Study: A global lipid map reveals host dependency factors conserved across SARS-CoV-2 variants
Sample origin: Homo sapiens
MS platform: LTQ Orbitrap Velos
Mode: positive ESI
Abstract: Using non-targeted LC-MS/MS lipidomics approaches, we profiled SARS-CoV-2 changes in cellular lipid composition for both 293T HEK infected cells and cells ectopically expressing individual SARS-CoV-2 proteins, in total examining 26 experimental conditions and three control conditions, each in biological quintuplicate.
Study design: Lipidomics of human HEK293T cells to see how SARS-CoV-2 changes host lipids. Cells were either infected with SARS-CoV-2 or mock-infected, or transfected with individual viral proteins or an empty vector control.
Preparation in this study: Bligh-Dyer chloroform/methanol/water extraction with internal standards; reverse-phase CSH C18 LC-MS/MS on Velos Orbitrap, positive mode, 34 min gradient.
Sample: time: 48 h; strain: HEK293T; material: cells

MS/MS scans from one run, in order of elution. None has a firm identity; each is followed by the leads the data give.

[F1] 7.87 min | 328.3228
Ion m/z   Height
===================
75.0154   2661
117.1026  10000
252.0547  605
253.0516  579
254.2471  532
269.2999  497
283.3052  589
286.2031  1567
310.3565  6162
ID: Ion formula probably C20H42NO2+. Much of the strong signal is not assigned to this ion.

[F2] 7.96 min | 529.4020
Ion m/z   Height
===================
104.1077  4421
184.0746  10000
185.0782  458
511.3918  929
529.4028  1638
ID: Tentative formulas, best first: C32H53N2O4+ (75% of fragment height); C25H58N2O7P+ (95% of fragment height). The first would be C32H52N2O4 as [M+H]+. Assuming C32H53N2O4+: peaks explained: 511.3918 C32H51N2O3+, 104.1077 C5H14NO+.

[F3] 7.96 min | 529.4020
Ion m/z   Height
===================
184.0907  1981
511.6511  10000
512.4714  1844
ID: Ion formula probably C32H53N2O4+. This scan alone may not settle the call. Much of the strong signal is not assigned to this ion.
